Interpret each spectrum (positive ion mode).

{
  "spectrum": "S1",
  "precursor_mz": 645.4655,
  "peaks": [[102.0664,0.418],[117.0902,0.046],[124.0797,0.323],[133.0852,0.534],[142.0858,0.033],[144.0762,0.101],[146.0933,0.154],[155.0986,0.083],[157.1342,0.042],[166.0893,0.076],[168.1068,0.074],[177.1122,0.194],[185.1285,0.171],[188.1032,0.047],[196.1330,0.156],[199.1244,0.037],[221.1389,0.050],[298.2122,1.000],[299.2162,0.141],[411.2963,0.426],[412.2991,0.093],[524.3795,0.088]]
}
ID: Fragment formulas: 185.1285 C9H17N2O2+, 102.0664 C3H8N3O+. Likely formula C35H60N6O5 ([M+H]+, ion C35H61N6O5+). Retention time: 7.6 min.
Ranked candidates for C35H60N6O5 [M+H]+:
- CNC(C)C(=O)NC(C(=O)N(C)C(C(=O)N(C)C(C(=O)N(C)C(C(=O)NCCc1ccccc1)C(C)C)C(C)C)C(C)C)C(C)C (in silico) (0.14)
- none of these (0.86)

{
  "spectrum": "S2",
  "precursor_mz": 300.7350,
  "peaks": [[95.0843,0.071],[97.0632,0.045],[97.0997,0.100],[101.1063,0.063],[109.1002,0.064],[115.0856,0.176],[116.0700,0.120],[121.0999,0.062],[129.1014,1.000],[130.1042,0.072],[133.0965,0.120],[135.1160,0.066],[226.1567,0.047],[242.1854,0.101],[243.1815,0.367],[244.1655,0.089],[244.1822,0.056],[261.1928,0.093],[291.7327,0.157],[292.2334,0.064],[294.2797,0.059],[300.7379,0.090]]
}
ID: Small ions: 97.0997 C7H13+. Retention time: 7.7 min.

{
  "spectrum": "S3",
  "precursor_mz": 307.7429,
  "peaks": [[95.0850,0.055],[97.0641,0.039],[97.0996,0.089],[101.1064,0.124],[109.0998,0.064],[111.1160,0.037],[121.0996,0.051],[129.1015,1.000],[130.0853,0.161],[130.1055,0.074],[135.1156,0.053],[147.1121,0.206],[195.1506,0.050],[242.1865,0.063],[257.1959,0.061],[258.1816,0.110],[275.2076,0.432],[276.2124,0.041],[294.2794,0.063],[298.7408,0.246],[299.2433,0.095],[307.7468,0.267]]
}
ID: Small ions: 101.1064 C5H13N2+, 97.0996 C7H13+. Retention time: 7.7 min.

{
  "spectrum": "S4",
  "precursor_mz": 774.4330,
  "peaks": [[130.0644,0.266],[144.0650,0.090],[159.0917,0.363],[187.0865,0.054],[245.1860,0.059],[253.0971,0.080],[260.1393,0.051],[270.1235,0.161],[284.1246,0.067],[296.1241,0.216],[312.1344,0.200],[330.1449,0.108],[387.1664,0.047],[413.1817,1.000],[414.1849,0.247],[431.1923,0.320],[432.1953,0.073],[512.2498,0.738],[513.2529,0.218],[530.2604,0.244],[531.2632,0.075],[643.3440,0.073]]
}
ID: Assigned ions: 530.2604 C26H36N5O7+, 187.0865 C11H11N2O+, 159.0917 C10H11N2+, 144.0650 C6H10NO3+, 130.0644 C9H8N+. Likely formula C38H59N7O10 ([M+H]+, ion C38H60N7O10+). Retention time: 7.5 min.

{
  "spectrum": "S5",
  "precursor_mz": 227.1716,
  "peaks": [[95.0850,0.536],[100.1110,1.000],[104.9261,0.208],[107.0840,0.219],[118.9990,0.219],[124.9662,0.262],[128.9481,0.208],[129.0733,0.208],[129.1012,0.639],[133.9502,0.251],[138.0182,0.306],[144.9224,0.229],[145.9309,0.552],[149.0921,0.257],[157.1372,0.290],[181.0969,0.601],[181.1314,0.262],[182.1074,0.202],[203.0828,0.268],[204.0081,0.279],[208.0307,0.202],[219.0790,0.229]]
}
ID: Mass differences fit C2H6O to 181.1314. Ion formula probably C12H23N2O2+. The call may need more than this one scan. Some main peaks are unassigned, so the spectrum may be mixed. Retention time: 7.6 min.

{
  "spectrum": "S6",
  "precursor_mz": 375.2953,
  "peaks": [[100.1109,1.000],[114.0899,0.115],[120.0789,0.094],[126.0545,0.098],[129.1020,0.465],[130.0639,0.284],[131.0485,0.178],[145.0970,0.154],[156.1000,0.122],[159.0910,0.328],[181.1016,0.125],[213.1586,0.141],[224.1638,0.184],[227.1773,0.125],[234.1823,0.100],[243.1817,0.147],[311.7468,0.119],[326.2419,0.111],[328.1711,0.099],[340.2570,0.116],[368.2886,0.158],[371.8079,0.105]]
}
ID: Mass differences fit H2O + NH3 to 340.2570. Small ions: 100.1109 C6H14N+. Tentative formulas, best first: C23H39N2O2+ (76% of fragment height). Retention time: 7.7 min.

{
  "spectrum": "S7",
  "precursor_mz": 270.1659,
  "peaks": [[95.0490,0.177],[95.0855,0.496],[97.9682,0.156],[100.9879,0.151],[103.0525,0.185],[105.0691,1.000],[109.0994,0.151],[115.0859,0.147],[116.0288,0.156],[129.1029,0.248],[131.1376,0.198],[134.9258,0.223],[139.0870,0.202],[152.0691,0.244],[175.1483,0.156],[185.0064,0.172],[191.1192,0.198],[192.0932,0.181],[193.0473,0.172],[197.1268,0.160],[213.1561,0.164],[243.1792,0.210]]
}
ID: Ion formula probably C14H24NO4+. The call may need more than this one scan. Some main peaks are unassigned, so the spectrum may be mixed. Retention time: 7.6 min.

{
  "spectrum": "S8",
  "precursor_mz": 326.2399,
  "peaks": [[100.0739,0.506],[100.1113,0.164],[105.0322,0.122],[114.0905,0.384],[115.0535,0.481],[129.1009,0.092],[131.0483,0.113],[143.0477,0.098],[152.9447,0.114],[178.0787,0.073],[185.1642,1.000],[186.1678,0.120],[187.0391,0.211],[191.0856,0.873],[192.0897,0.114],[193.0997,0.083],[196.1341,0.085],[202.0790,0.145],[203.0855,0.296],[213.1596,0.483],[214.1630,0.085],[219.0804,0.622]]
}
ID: Ion formula probably C17H32N3O3+. May be an in-source fragment. Retention time: 7.6 min.

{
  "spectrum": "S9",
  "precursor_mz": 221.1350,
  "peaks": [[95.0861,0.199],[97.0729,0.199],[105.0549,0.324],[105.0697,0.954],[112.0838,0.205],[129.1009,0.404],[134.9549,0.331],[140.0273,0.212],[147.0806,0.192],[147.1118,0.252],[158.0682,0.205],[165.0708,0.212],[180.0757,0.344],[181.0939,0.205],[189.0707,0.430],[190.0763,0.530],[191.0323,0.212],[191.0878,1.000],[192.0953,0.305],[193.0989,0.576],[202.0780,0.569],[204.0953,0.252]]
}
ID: Small ions: 95.0861 C7H11+. Retention time: 7.4 min.

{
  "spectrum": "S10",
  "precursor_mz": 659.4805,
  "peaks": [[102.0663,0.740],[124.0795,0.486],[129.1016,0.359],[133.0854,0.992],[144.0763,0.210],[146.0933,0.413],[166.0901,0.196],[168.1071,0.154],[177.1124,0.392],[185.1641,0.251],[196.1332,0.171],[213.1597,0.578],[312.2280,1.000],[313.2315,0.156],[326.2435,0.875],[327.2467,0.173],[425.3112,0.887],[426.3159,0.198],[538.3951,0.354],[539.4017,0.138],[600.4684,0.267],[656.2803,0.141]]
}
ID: Fragments: 213.1597 C11H21N2O2+, 185.1641 C10H21N2O+, 129.1016 C6H13N2O+, 102.0663 C3H8N3O+. [M+H]+ of C36H62N6O5; a weak lead is Rhabdopeptide L, CNC(C(=O)NC(C(=O)NC(C(=O)N(C)C(C(=O)N(C)C(C(=O)NCCc1ccccc1)C(C)C)C(C)C)C(C)C)C(C)C)C(C)C or something close to it. Retention time: 7.7 min.
Ranked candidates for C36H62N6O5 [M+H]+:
- Rhabdopeptide N, CNC(C(=O)NC(C(=O)N(C)C(C(=O)NC(C(=O)N(C)C(C(=O)NCCc1ccccc1)C(C)C)C(C)C)C(C)C)C(C)C)C(C)C (0.07)
- Rhabdopeptide L, CNC(C(=O)NC(C(=O)NC(C(=O)N(C)C(C(=O)N(C)C(C(=O)NCCc1ccccc1)C(C)C)C(C)C)C(C)C)C(C)C)C(C)C (0.04)
- none of these (0.89)

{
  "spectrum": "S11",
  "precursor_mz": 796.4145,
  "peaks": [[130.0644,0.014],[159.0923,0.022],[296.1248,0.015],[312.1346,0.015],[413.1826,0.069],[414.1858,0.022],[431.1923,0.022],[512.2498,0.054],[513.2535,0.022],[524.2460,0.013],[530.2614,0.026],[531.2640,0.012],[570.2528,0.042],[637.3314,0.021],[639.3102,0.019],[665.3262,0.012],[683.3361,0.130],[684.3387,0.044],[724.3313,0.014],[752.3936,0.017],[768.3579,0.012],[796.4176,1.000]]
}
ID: Likely formula C38H59N7O10 ([M+Na]+, ion C38H59N7NaO10+). This ion alone may not settle the call. Retention time: 7.5 min.

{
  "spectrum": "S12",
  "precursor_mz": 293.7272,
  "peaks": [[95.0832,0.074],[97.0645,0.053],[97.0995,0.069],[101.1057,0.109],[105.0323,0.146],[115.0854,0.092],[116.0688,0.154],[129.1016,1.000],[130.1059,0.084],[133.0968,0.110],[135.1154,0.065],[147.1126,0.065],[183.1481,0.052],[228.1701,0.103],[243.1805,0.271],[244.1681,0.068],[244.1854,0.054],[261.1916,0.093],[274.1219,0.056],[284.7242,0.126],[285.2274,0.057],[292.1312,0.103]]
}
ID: Unknown. Retention time: 7.5 min.

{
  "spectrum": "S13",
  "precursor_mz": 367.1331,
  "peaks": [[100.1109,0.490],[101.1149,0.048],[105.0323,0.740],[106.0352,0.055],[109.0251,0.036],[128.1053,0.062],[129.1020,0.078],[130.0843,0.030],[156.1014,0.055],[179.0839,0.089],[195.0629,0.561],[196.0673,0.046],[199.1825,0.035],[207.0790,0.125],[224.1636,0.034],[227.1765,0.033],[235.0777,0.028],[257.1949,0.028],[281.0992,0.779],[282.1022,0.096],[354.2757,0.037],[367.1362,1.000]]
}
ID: Small ions: 100.1109 C6H14N+. Retention time: 7.6 min.

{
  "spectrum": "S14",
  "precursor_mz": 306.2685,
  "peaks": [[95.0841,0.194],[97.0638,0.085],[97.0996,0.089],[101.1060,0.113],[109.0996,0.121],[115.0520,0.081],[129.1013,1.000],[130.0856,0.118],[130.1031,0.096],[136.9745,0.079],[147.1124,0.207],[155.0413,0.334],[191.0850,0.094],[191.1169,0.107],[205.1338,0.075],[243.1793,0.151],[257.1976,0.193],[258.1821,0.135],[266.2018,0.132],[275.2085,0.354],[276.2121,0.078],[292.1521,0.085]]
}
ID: Small ions: 101.1060 C5H13N2+, 97.0996 C7H13+. Retention time: 7.5 min.

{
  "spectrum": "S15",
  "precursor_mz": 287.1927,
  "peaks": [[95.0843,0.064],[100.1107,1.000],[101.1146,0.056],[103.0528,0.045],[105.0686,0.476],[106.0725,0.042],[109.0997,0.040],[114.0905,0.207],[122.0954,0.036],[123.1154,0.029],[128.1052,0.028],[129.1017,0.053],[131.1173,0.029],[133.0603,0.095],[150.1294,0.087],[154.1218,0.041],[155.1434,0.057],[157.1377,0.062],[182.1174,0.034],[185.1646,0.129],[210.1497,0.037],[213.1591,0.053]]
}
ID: Small ions: 100.1107 C6H14N+. Tentative formulas, best first: C14H27N2O4+ (87% of fragment height). Retention time: 7.6 min.

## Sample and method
Organism: Photorhabdus or Xenorhabdus
MS platform: impact
Preparation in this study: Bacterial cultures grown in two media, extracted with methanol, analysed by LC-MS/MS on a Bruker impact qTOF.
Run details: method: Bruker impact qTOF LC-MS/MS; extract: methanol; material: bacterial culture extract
Title: PhotoXeno Thai screen
